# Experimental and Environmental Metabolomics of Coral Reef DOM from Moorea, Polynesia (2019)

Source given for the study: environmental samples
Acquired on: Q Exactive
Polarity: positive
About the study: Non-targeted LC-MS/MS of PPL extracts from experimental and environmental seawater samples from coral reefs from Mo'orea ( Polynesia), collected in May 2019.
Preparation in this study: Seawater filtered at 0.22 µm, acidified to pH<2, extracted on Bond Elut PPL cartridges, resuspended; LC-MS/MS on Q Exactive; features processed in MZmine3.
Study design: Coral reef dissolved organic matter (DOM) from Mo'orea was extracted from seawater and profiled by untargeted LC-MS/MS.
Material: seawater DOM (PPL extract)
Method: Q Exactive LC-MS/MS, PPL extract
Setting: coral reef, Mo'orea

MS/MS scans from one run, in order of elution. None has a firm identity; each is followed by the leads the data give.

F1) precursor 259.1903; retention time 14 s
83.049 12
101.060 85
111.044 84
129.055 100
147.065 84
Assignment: Likely Mono(2-ethylhexyl) adipate, CCCCC(CC)COC(=O)CCCCC(=O)O or a close isomer (C14H26O4, [M+H]+). Class: Fatty Acyls. (p = 0.82).
Ranked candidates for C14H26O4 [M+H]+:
- Mono(2-ethylhexyl) adipate, CCCCC(CC)COC(=O)CCCCC(=O)O (20%)
- Diisobutyl adipate, CC(C)COC(=O)CCCCC(=O)OCC(C)C (4%)
- not listed (76%)

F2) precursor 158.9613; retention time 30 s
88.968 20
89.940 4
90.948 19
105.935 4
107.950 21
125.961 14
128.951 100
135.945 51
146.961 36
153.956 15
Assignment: Likely inorganic or metal-containing ion. (p = 0.80)

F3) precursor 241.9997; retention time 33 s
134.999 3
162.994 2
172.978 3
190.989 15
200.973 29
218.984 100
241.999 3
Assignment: Likely inorganic or metal-containing ion. (p = 0.80)

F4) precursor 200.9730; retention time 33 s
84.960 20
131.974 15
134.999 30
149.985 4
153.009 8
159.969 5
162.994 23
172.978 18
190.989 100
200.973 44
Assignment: Probably not a sample metabolite as such: calcium adduct ion, CaC8H3NO3+. (p = 0.93)

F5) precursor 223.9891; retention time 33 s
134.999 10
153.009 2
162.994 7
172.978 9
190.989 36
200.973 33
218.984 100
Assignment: Likely metal adduct ion. (p = 0.58)

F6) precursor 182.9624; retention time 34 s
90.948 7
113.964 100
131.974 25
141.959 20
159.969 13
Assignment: Likely inorganic or metal-containing ion. (p = 0.80)

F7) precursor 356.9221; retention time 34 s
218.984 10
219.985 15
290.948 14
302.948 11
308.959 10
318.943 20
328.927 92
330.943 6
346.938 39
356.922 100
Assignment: Likely inorganic or metal-containing ion. (p = 0.80)

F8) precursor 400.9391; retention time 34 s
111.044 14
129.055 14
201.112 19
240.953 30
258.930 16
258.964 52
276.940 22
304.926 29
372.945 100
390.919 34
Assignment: Likely inorganic or metal-containing ion. (p = 0.80)

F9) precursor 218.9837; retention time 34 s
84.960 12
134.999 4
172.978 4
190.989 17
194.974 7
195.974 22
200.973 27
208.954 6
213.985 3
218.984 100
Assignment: Likely inorganic or metal-containing ion. (p = 0.80)

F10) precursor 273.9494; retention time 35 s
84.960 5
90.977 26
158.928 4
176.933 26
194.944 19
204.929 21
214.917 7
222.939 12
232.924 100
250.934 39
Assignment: Likely inorganic or metal-containing ion. (p = 0.80)

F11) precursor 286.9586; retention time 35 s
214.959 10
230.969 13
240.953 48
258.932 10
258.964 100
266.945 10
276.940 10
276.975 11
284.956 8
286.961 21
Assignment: Likely inorganic or metal-containing ion. (p = 0.80)

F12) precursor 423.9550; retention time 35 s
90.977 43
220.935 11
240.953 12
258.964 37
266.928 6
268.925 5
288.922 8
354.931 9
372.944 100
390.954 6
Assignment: Likely inorganic or metal-containing ion. (p = 0.80)

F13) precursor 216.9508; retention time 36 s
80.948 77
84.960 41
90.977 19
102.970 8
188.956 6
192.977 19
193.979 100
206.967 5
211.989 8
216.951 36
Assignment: Likely inorganic or metal-containing ion. (p = 0.80)

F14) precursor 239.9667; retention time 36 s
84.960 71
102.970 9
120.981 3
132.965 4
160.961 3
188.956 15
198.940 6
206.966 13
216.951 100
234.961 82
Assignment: Likely inorganic or metal-containing ion. (p = 0.80)

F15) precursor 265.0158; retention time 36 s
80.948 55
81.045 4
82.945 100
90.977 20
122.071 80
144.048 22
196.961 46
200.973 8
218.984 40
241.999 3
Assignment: Likely inorganic or metal-containing ion. (p = 0.80)

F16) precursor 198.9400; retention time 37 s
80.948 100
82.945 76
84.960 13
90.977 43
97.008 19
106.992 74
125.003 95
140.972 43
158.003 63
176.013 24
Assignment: Likely inorganic or metal-containing ion. This scan alone may not settle the call. (p = 0.78)

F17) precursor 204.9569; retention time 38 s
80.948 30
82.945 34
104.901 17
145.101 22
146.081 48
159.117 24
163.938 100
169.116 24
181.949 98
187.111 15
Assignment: Likely inorganic or metal-containing ion. This scan alone may not settle the call. (p = 0.78)

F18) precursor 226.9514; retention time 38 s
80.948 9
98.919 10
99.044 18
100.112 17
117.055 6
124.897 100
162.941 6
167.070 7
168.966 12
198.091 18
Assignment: Probably not a sample metabolite as such: salt cluster ion, C3H3O6Na4+. This scan alone may not settle the call. (p = 0.95)

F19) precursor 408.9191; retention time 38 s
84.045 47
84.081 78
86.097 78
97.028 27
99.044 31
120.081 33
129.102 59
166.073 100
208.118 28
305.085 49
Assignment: Likely inorganic or metal-containing ion. This scan alone may not settle the call. (p = 0.78)

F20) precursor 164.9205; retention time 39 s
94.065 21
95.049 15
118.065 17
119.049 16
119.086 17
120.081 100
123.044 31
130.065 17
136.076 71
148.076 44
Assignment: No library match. No confident formula.

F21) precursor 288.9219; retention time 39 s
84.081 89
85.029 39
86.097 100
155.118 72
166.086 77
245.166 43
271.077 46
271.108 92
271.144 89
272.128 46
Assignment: Likely inorganic or metal-containing ion. This scan alone may not settle the call. (p = 0.78)

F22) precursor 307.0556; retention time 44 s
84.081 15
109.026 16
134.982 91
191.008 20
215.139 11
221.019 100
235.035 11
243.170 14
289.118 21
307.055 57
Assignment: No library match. No confident formula. Small ions: 84.081 C5H10N+. Possible markers: 84.081 (lysine or pipecolate immonium).

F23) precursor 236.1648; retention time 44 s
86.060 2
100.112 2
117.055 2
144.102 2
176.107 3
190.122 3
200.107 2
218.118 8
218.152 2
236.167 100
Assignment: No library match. No confident formula. Mass differences fit C2H6O to 190.122. Small ions: 144.102 C7H14NO2+, 100.112 C6H14N+, 86.060 C4H8NO+.

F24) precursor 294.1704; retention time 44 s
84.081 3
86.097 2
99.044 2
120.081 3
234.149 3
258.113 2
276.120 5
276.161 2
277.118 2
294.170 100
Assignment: Ion formula C16H24NO4+; adduct and structure open. This scan alone may not settle the call. (p = 0.93)

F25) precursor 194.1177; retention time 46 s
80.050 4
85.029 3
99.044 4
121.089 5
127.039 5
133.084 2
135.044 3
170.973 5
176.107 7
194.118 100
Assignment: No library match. No confident formula. Mass differences fit H2O to 176.107, C3H9N to 135.044. Small ions: 99.044 C5H7O2+, 85.029 C4H5O2+, 80.050 C5H6N+.

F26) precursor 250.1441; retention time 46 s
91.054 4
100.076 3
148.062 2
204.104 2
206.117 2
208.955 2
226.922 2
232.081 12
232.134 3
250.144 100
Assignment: Ion formula probably C14H20NO3+.

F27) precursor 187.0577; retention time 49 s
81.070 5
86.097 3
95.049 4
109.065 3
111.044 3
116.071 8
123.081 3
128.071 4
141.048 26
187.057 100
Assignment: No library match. No confident formula.

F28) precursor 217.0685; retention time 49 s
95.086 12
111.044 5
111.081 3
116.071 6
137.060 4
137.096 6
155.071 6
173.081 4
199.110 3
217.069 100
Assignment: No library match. No confident formula.

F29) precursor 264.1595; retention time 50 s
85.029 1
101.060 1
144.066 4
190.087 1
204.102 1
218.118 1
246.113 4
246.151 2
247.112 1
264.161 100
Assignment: Ion formula probably C15H22NO3+. (p = 0.89)

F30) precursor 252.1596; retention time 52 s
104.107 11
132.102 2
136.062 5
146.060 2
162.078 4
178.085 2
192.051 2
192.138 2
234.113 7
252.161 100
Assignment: Ion formula probably C14H22NO3+. This scan alone may not settle the call.

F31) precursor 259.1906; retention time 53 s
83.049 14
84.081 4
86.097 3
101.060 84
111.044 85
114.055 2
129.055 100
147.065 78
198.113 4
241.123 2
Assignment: Likely Mono(2-ethylhexyl) adipate, CCCCC(CC)COC(=O)CCCCC(=O)O or a close isomer (C14H26O4, [M+H]+). Class: Fatty Acyls. (p = 0.81).
Ranked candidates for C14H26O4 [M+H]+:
- Mono(2-ethylhexyl) adipate, CCCCC(CC)COC(=O)CCCCC(=O)O (20%)
- Diisobutyl adipate, CC(C)COC(=O)CCCCC(=O)OCC(C)C (4%)
- not listed (76%)

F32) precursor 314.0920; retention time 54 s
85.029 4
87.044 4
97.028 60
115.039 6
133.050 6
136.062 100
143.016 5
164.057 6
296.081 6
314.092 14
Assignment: Likely 5'-Deoxy-5'-(methylsulfinyl)adenosine, C[S+]([O-])CC1OC(n2cnc3c(N)ncnc32)C(O)C1O (C11H15N5O4S, [M+H]+). Class: 5'-deoxyribonucleosides. (p = 0.71).
Ranked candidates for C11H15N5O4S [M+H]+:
- 5'-Deoxy-5'-(methylsulfinyl)adenosine, C[S+]([O-])CC1OC(n2cnc3c(N)ncnc32)C(O)C1O (71%)
- not listed (29%)

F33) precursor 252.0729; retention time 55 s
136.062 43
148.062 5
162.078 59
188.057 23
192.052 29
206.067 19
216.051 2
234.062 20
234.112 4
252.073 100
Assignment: Likely 2-(9H-purin-6-ylamino)butanedioic acid, O=C(O)CC(Nc1ncnc2[nH]cnc12)C(=O)O (C9H9N5O4, [M+H]+). Class: Carboxylic acids and derivatives. (p = 0.71).
Ranked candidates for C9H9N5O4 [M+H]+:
- 2-(9H-purin-6-ylamino)butanedioic acid, O=C(O)CC(Nc1ncnc2[nH]cnc12)C(=O)O (71%)
- not listed (29%)

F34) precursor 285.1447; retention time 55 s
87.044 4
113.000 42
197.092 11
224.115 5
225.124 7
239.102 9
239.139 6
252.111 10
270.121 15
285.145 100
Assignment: Ion formula probably C13H21N2O5+. (p = 0.61).
Ranked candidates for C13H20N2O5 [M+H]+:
- Palythene, CC=CNC1=C(OC)C(=NCC(=O)O)CC(O)(CO)C1 (10%)
- not listed (90%)
